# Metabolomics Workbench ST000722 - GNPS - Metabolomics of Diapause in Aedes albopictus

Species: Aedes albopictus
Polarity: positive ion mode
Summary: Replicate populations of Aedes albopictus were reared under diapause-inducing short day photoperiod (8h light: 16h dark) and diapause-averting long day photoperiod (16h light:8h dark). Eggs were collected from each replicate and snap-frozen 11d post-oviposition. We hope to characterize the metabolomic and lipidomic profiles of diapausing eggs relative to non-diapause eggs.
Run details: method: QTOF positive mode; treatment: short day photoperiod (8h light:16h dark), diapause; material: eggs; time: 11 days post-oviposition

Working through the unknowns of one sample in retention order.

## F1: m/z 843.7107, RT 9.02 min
843.7057   1000 (precursor), 589.4823   526 (C37H65O5+), 561.4517   338 (C35H61O5+), 575.5003   207 (C37H67O4+), 587.4656   138 (C37H63O5+), 547.4715   61 (C35H63O4+), 563.4671   33 (C35H63O5+)
Assignment: Best ion formula, uncertain: C53H95O7+. Another ion of the same compound would help confirm this. Confidence 0.66.

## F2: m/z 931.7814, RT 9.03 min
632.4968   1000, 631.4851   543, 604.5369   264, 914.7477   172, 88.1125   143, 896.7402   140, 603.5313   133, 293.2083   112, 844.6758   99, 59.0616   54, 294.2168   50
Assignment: Neutral losses: H2O + NH3 to 896.7402. Low-mass fragments fit 88.1125 C5H14N+.

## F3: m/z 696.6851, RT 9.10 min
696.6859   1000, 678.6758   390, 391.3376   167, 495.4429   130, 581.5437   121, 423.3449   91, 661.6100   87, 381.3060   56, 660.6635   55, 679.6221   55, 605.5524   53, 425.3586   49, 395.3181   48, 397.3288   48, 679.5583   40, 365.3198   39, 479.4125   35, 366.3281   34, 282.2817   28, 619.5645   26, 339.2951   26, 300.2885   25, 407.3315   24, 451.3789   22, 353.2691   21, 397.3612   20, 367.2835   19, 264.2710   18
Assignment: Best ion formula, uncertain: C44H90NO4+.

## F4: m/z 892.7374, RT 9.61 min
875.7602   1000, 577.5157   981 (C37H69O4+), 575.5031   778 (C37H67O4+), 619.5269   761 (C39H71O5+), 591.4984   464 (C37H67O5+), 857.7621   453, 593.5020   453 (C36H67NO5+•), 592.5050   335, 579.5341   292 (C37H71O4+), 547.4745   264, 621.5397   263, 603.5332   263 (C39H71O4+), 573.4862   245 (C37H65O4+), 618.5204   214, 601.5236   211, 576.5063   184, 605.5447   180, 620.5363   155, 590.4879   153 (C37H66O5+•), 578.5234   106, 549.4865   99 (C35H65O4+), 571.4730   82 (C37H63O4+), 604.5385   69, 597.4922   69, 339.2892   64 (C21H39O3+), 617.5247   62 (C43H69O2+), 574.4858   61, 607.5545   60
Assignment: Composition C57H98NO6+; not identified further. Likely class: Glycerolipids. This scan alone may not settle the call. Confidence 0.94.

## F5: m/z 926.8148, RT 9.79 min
926.8024   1000, 102.1274   180, 909.7849   47 (C59H105O6+ (loss of NH3)), 825.6860   39, 909.7506   31, 547.4730   25 (C35H63O4+), 521.4500   21, 792.6943   17, 908.7950   16, 824.6488   13, 577.5209   11, 653.3629   10, 575.5145   8
Assignment: Best ion formula, uncertain: C59H108NO6+. Likely class: Glycerolipids. Confidence 0.73.

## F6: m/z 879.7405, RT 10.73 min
606.5533   1000, 578.5217   976, 580.5363   766, 577.5182   757, 605.5495   740, 579.5331   610, 608.5681   231, 550.4920   173, 607.5682   115 (C39H75O4+), 549.4880   109 (C35H65O4+), 862.7956   73, 877.0161   56
Assignment: Best ion formula, uncertain: C55H100NaO6+.

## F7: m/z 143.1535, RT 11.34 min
143.1530   1000 (precursor), 59.0612   141 (C2H7N2+ (loss of C6H12)), 101.1066   111 (C5H13N2+ (loss of C3H6)), 102.0924   111, 84.0811   86 (C5H10N+ (loss of C3H9N)), 60.0458   49, 101.0926   32, 71.0514   22, 101.1161   15, 125.1091   13, 55.0578   13, 83.0852   10 (C6H11+ (loss of C2H8N2)), 60.0559   9, 125.1272   8, 79.0526   7
Assignment: Likely formula C8H18N2 ([M+H]+, ion C8H19N2+). Likely class: Organonitrogen compounds. Confidence 0.85.
Chance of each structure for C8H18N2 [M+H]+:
- 6% N,N'-di(propan-2-yl)ethene-1,2-diamine, CC(C)NC=CNC(C)C
- 6% N,N'-di(propan-2-yl)ethanimidamide, CC(=NC(C)C)NC(C)C
- 88% other

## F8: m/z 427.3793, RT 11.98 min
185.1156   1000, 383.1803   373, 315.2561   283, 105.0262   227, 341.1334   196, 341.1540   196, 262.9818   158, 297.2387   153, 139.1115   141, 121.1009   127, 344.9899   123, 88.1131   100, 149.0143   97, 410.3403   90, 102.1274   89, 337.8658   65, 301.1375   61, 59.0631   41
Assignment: Low-mass fragments fit 121.1009 C9H13+, 102.1274 C6H16N+.
